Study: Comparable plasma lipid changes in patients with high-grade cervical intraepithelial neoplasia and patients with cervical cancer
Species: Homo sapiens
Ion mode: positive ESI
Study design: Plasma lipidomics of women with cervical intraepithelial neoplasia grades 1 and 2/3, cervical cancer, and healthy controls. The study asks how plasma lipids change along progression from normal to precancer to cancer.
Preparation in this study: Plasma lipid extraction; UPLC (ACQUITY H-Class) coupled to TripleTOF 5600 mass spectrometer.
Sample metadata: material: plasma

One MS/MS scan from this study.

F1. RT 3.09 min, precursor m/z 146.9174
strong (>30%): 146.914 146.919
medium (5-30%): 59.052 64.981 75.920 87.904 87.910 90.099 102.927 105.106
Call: Reads as inorganic or metal-containing ion. (p = 0.65)
